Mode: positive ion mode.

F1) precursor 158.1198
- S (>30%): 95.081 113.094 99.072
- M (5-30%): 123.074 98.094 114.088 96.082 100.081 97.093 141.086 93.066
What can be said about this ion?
Best ion formula, uncertain: C8H16NO2+. Some main peaks are unassigned, so the spectrum may be mixed. RT 7.0 min.

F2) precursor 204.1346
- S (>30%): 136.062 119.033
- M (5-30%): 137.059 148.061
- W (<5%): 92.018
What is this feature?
Tentative formulas, best first: C8H18N3O3+ 0.33. RT 7.1 min.

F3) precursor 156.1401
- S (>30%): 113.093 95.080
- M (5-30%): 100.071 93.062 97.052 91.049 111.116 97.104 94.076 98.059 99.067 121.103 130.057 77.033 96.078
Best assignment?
Unknown. RT 7.1 min.

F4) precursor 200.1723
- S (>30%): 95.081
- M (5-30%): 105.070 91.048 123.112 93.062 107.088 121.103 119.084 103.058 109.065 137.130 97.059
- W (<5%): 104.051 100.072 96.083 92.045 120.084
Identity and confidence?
No annotation. RT 7.3 min.

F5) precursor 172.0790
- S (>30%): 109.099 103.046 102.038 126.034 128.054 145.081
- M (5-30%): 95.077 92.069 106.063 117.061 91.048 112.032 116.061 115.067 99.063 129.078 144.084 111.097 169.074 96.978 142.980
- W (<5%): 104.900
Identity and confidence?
Precursor loses CO to 144.084. By mass alone: 92.069 C3H10NO2+. RT 7.3 min.

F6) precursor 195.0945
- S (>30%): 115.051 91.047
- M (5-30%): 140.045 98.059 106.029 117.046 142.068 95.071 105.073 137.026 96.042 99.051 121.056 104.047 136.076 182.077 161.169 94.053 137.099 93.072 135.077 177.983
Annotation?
Precursor loses C6H6 to 117.046. By mass alone: 93.072 C7H9+. RT 7.4 min.

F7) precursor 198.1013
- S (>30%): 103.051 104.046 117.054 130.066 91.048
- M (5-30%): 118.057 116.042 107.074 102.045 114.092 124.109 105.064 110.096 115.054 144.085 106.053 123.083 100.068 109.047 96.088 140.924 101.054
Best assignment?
No confident match or formula. RT 7.6 min.

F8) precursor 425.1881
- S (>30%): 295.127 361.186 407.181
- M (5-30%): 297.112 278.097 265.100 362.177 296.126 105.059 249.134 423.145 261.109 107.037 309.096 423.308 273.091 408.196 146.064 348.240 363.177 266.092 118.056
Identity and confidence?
Unassigned. RT 7.6 min.

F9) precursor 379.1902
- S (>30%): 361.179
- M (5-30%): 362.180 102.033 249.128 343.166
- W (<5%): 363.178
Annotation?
Precursor loses H2O to 361.179. Tentative formulas, best first: C16H31N2O6S+ 0.27. RT 7.6 min.

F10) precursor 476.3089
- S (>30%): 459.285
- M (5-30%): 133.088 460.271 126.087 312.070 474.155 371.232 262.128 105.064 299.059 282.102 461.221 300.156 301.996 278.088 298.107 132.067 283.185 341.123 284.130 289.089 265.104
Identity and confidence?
Unknown. RT 7.6 min.

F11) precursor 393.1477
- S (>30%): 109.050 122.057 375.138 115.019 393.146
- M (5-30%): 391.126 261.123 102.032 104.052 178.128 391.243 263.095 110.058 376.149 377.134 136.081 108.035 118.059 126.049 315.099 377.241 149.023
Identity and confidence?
Precursor loses H2O to 375.138. Tentative formulas, best first: C19H25N2O5S+ 0.21. RT 7.7 min.

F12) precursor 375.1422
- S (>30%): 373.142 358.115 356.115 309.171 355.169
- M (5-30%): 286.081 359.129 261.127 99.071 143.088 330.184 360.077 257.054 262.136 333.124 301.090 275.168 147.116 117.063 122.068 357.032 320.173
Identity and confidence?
Precursor loses NH3 to 358.115. RT 7.7 min.

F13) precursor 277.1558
- S (>30%): 107.046 [C2H7N2O3+]
- M (5-30%): 136.073 91.049 [C2H7N2O2+] 105.066 [C3H9N2O2+] 108.053 119.051 [C8H7O+] 120.051
- W (<5%): 275.134 92.050 113.028
Best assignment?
[M+H]+ of C15H20N2O3; probably Cyclo(Tyr-Leu), CC(C)CC1NC(=O)C(Cc2ccc(O)cc2)NC1=O or a near isomer. Likely class: Carboxylic acids and derivatives. (p = 0.77). RT 7.8 min.
Possible structures for C15H20N2O3 [M+H]+ (probability): 33% Cyclo(Tyr-Leu), CC(C)CC1NC(=O)C(Cc2ccc(O)cc2)NC1=O; 14% CCC(C)C1NC(=O)C(Cc2ccc(O)cc2)NC1=O; 53% not listed

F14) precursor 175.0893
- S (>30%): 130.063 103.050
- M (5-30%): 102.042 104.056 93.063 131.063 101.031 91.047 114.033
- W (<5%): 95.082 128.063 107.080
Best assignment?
Best ion formula, uncertain: C10H11N2O+. This scan alone may not settle the call. Some main peaks are unassigned, so the spectrum may be mixed. RT 7.9 min.

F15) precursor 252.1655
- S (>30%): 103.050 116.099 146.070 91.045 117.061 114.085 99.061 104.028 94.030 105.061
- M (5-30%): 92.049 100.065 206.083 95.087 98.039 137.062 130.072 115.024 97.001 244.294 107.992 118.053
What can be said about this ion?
No annotation. RT 7.9 min.

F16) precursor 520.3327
- S (>30%): 503.307 [C22H47O12+ loss of NH3]
- M (5-30%): 504.312 520.325 133.085 [C6H13O3+] 505.294 344.097 518.177 415.250 [C18H39O10+] 283.166 309.182 327.207 294.129 291.130 284.084 309.108
- W (<5%): 288.126 459.296 518.285
Identity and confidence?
Best ion formula, uncertain: C22H50NO12+. The call may need more than this one scan. (p = 0.64). RT 8.0 min.
Possible structures for C22H46O12 [M+NH4]+ (probability): 41% undecaethylene glycol, OCCOCCOCCOCCOCCOCCOCCOCCOCCOCCOCCO; 59% not listed

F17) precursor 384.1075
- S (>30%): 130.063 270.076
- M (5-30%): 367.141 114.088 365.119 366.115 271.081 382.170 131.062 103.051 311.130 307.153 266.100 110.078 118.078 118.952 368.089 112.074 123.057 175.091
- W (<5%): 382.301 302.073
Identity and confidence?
Tentative formulas, best first: C16H22N3O4S2+ 0.20. RT 8.0 min.

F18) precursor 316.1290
- S (>30%): 125.069 [C6H9N2O+] 298.120 [C16H16N3O3+ loss of H2O] 280.093 316.126
- M (5-30%): 299.125 120.039 300.138 314.145 281.101 107.058 103.049 [C3H7N2O2+] 172.080 270.112 297.147 126.076 146.058 195.079 137.011 133.089 118.073 280.199 96.076
Identity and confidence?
Best ion formula, uncertain: C16H18N3O4+. This scan alone may not settle the call. (p = 0.81). RT 8.0 min.
Possible structures for C16H17N3O4 [M+H]+ (probability): 13% Asperochramide D, O=C1NC(CC2(O)C(=O)Nc3ccccc32)C(=O)N2CCCC12; 11% Maremycin D2, C=C1NC(=O)C(C(C)C2(O)C(=O)N(C)c3ccccc32)NC1=O; 76% not listed

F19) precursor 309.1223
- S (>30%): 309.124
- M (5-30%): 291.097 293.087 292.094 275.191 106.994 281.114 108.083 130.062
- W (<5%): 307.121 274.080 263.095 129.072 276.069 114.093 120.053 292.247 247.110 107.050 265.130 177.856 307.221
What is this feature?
Precursor loses NH3 to 292.094, CO2 to 265.130. By mass alone: 108.083 C7H10N+. RT 8.1 min.

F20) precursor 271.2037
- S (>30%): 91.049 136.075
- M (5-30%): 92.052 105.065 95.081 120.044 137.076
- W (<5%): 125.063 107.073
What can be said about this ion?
Tentative formulas, best first: C14H27N2O3+ 0.36. RT 8.1 min.

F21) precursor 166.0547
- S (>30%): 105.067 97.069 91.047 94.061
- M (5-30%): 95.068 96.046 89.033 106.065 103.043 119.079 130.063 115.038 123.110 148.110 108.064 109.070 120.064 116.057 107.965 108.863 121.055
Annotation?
Unknown. RT 8.1 min.

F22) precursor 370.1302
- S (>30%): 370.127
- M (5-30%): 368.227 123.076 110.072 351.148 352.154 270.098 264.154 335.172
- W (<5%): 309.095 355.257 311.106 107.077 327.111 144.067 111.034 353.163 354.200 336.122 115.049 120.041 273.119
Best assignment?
By mass alone: 115.049 C4H7N2O2+. RT 8.1 min.

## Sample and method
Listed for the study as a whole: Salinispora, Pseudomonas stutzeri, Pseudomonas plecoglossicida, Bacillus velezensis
Acquired on: micrOTOF-Q II
Preparation in this study: Cultivation in A1 liquid medium, ethyl acetate extraction, LC-MS on micrOTOF-Q II.
Medium: A1 liquid medium
Extract: ethyl acetate
Material: culture extract
Project: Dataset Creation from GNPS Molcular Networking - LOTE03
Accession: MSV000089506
